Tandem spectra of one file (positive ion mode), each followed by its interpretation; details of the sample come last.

MsmsSpectrum(spectrumId=1, pepmass=313.2163, z="1+", peaks=[(313.2151, 100, "C21H29O2+ (precursor)"), (60.0448, 76), (171.1168, 75, "C13H15+"), (133.1012, 69), (119.0855, 63, "C9H11+"), (157.1012, 47, "C12H13+"), (95.0855, 47, "C7H11+"), (159.1168, 38, "C12H15+"), (145.1010, 38, "C11H13+"), (81.0700, 33, "C6H9+"), (185.1323, 27, "C14H17+"), (107.0856, 26, "C8H11+"), (173.1325, 25, "C13H17+"), (199.1478, 24, "C15H19+"), (67.0546, 21, "C5H7+"), (121.1012, 21), (93.0698, 21, "C7H9+"), (109.1010, 20, "C8H13+"), (268.0963, 20), (296.2571, 16), (278.2474, 15), (135.1167, 15, "C10H15+"), (105.0697, 15, "C8H9+"), (142.1590, 14), (131.0851, 12, "C10H11+"), (69.0700, 12, "C5H9+"), (85.0646, 12, "C5H9O+"), (55.0546, 12, "C4H7+")])
ID: Best ion formula, uncertain: C21H29O2+. RT 3.9 min.

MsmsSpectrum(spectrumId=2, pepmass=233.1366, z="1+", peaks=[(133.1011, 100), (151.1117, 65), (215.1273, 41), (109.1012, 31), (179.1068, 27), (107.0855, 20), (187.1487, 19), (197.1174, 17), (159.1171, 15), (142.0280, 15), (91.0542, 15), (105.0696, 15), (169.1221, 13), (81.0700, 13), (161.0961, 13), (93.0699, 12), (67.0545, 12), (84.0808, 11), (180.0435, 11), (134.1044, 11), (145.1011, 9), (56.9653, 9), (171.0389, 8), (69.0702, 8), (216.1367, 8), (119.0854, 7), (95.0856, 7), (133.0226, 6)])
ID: Neutral losses: H2O to 215.1273. Fragments with one fitting formula: 159.1171 C12H15+, 145.1011 C11H13+, 119.0854 C9H11+, 109.1012 C8H13+, 107.0855 C8H11+, 105.0696 C8H9+, 95.0856 C7H11+, 93.0699 C7H9+, 91.0542 C7H7+, 84.0808 C5H10N+, 81.0700 C6H9+, 69.0702 C5H9+, 67.0545 C5H7+. RT 2.7 min.

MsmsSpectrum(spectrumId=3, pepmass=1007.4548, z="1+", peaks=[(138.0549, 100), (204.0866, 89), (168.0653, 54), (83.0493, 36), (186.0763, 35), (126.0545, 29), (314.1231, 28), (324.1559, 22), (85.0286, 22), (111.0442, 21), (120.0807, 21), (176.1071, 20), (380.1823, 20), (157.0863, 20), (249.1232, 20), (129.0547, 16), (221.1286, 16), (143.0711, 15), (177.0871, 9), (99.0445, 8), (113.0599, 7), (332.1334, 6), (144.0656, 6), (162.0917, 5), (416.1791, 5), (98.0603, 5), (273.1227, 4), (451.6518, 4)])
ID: Fragments with one fitting formula: 157.0863 C8H13O3+, 144.0656 C6H10NO3+, 143.0711 C7H11O3+, 120.0807 C8H10N+, 113.0599 C6H9O2+, 111.0442 C6H7O2+, 99.0445 C5H7O2+, 85.0286 C4H5O2+, 83.0493 C5H7O+. Possible markers: 120.0807 (phenylalanine immonium). RT 1.5 min.

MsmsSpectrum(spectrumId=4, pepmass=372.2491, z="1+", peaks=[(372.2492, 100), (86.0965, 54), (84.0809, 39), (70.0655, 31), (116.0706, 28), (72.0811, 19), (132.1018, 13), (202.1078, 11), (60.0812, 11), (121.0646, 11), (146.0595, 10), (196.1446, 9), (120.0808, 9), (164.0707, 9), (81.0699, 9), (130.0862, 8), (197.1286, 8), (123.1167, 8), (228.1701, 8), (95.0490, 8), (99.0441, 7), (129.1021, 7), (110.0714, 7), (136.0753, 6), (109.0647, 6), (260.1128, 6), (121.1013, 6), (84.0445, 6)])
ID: Fragments with one fitting formula: 123.1167 C9H15+, 120.0808 C8H10N+, 116.0706 C5H10NO2+, 86.0965 C5H12N+, 84.0809 C5H10N+, 84.0445 C4H6NO+, 81.0699 C6H9+, 72.0811 C4H10N+, 70.0655 C4H8N+, 60.0812 C3H10N+. Possible markers: 120.0808 (phenylalanine immonium), 86.0965 (leucine or isoleucine immonium), 84.0809 (lysine or pipecolate immonium). Ranked ion formulas (unconfirmed): C18H34N3O5+, score 0.37. RT 2.2 min.

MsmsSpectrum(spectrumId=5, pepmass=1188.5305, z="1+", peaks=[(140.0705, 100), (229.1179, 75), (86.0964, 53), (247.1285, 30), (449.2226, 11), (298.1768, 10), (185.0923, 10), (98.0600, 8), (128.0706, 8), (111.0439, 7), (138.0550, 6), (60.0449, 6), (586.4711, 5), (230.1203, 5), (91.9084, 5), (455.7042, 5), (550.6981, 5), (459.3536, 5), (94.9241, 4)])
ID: Fragments with one fitting formula: 86.0964 C5H12N+, 60.0449 C2H6NO+. Possible markers: 86.0964 (leucine or isoleucine immonium). RT 1.3 min.

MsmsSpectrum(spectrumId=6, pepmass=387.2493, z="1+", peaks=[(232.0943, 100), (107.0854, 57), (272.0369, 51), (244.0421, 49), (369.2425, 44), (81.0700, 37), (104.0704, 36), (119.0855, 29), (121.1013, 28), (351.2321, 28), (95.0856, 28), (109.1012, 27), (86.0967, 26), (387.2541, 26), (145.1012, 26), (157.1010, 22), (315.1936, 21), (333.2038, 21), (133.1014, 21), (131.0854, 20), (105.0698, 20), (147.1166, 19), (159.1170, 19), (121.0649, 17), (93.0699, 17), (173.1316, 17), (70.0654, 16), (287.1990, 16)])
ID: Fragments with one fitting formula: 159.1170 C12H15+, 157.1010 C12H13+, 147.1166 C11H15+, 145.1012 C11H13+, 131.0854 C10H11+, 119.0855 C9H11+, 109.1012 C8H13+, 107.0854 C8H11+, 105.0698 C8H9+, 104.0704 C4H10NO2+, 95.0856 C7H11+, 93.0699 C7H9+, 86.0967 C5H12N+, 81.0700 C6H9+, 70.0654 C4H8N+. Possible markers: 86.0967 (leucine or isoleucine immonium), 70.0654 (proline immonium). RT 3.1 min.

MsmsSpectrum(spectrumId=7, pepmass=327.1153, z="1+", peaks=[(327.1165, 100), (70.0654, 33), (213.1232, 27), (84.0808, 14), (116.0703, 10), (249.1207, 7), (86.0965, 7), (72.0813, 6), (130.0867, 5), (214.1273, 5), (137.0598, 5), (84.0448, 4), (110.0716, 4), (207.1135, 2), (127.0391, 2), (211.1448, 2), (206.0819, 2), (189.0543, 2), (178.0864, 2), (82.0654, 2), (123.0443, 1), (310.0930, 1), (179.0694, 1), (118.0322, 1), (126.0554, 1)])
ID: Fragments with one fitting formula: 130.0867 C6H12NO2+, 127.0391 C6H7O3+, 116.0703 C5H10NO2+, 86.0965 C5H12N+, 84.0808 C5H10N+, 84.0448 C4H6NO+, 82.0654 C5H8N+, 72.0813 C4H10N+, 70.0654 C4H8N+. Possible markers: 86.0965 (leucine or isoleucine immonium), 84.0808 (lysine or pipecolate immonium), 70.0654 (proline immonium). Ranked ion formulas (unconfirmed): C12H20N2NaO7+, score 0.08. RT 1.1 min.

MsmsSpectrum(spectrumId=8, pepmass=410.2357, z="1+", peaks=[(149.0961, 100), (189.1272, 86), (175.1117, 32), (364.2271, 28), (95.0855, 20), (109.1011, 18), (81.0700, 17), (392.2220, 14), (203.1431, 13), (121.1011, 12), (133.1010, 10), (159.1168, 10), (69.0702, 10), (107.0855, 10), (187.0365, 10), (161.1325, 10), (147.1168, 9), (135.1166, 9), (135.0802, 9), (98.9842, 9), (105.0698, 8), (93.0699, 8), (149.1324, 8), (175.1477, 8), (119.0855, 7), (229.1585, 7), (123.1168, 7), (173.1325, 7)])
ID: Fragments with one fitting formula: 173.1325 C13H17+, 161.1325 C12H17+, 159.1168 C12H15+, 149.1324 C11H17+, 147.1168 C11H15+, 135.1166 C10H15+, 123.1168 C9H15+, 119.0855 C9H11+, 109.1011 C8H13+, 107.0855 C8H11+, 105.0698 C8H9+, 95.0855 C7H11+, 93.0699 C7H9+, 81.0700 C6H9+, 69.0702 C5H9+. RT 5.1 min.

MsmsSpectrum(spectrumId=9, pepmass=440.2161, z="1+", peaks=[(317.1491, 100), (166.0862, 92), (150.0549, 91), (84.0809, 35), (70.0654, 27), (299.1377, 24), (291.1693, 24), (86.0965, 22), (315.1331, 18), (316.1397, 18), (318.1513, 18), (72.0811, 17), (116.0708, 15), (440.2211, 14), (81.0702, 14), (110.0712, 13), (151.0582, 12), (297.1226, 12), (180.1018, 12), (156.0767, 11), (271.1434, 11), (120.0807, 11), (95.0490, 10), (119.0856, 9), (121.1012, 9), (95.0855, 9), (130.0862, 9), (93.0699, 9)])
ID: Fragments with one fitting formula: 120.0807 C8H10N+, 119.0856 C9H11+, 116.0708 C5H10NO2+, 95.0855 C7H11+, 93.0699 C7H9+, 86.0965 C5H12N+, 84.0809 C5H10N+, 81.0702 C6H9+, 72.0811 C4H10N+, 70.0654 C4H8N+. Possible markers: 86.0965 (leucine or isoleucine immonium), 84.0809 (lysine or pipecolate immonium), 70.0654 (proline immonium). RT 2.7 min.

MsmsSpectrum(spectrumId=10, pepmass=582.2888, z="1+", peaks=[(204.0865, 100, "C8H14NO5+"), (126.0548, 87, "C6H8NO2+"), (138.0550, 83, "C7H8NO2+"), (233.1495, 62), (87.0441, 45, "C4H7O2+"), (168.0654, 41, "C8H10NO3+"), (186.0756, 37, "C8H12NO4+"), (74.0603, 26, "C3H8NO+"), (84.0446, 26, "C4H6NO+"), (144.0655, 9, "C6H10NO3+"), (350.1448, 8, "C14H24NO9+"), (132.1019, 7, "C6H14NO2+"), (86.0965, 6, "C5H12N+"), (84.0809, 6, "C5H10N+"), (70.0656, 5, "C4H8N+"), (127.0385, 5, "C6H7O3+"), (187.1446, 5), (97.0290, 4, "C5H5O2+"), (110.0598, 4, "C6H8NO+")])
ID: Best ion formula, uncertain: C29H44NO11+. RT 1.1 min.

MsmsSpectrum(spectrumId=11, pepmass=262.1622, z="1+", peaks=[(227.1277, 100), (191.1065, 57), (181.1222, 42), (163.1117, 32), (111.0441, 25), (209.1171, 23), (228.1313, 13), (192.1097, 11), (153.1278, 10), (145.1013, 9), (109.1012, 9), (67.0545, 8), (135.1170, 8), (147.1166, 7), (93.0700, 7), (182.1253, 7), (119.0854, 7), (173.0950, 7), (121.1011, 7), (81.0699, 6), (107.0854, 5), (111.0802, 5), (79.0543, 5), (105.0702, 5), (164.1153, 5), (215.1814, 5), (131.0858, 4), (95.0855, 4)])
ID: Fragments with one fitting formula: 147.1166 C11H15+, 145.1013 C11H13+, 135.1170 C10H15+, 119.0854 C9H11+, 109.1012 C8H13+, 107.0854 C8H11+, 93.0700 C7H9+, 81.0699 C6H9+, 67.0545 C5H7+. RT 3.0 min.

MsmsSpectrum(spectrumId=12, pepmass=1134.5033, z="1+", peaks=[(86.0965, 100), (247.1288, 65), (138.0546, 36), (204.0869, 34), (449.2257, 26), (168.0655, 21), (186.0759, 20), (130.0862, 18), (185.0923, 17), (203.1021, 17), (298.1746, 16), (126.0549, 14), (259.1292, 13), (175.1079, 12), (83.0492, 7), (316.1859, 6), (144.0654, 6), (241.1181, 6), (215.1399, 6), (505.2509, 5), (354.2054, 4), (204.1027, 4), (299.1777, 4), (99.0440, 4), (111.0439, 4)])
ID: Fragments with one fitting formula: 144.0654 C6H10NO3+, 86.0965 C5H12N+. Possible markers: 86.0965 (leucine or isoleucine immonium). RT 1.4 min.

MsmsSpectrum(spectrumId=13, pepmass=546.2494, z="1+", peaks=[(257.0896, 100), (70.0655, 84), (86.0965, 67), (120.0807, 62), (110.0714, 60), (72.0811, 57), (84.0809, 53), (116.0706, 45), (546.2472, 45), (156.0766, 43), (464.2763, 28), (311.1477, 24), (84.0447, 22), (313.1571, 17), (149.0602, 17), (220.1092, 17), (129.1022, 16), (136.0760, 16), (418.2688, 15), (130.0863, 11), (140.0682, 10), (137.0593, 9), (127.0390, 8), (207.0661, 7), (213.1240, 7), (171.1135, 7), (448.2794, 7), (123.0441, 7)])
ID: Fragments with one fitting formula: 136.0760 C8H10NO+, 120.0807 C8H10N+, 116.0706 C5H10NO2+, 86.0965 C5H12N+, 84.0809 C5H10N+, 84.0447 C4H6NO+, 72.0811 C4H10N+, 70.0655 C4H8N+. Possible markers: 136.0760 (tyrosine immonium), 120.0807 (phenylalanine immonium), 86.0965 (leucine or isoleucine immonium). RT 2.4 min.

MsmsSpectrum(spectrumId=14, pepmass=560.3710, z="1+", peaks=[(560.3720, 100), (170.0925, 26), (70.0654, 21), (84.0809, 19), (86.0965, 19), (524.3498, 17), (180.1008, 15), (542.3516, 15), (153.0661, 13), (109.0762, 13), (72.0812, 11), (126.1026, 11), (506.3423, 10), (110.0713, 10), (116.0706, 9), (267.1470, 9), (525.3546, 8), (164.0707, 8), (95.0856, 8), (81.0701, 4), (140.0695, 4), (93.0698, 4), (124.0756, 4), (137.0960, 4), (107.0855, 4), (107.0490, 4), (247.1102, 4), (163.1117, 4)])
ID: Neutral losses: 2 H2O to 524.3498. Fragments with one fitting formula: 116.0706 C5H10NO2+, 109.0762 C6H9N2+, 107.0855 C8H11+, 95.0856 C7H11+, 93.0698 C7H9+, 86.0965 C5H12N+, 84.0809 C5H10N+, 81.0701 C6H9+, 72.0812 C4H10N+, 70.0654 C4H8N+. Possible markers: 84.0809 (lysine or pipecolate immonium), 70.0654 (proline immonium). RT 3.0 min.

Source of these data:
Source: Mus musculus
Acquired on: Q Exactive
Study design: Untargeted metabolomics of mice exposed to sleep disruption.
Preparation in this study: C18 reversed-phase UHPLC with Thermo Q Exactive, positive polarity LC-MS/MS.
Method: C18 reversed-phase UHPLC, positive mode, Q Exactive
Strain: C57BL/6N
Treatment: sleep disruption (group not specified)
Project: ONR MouseStudy
MassIVE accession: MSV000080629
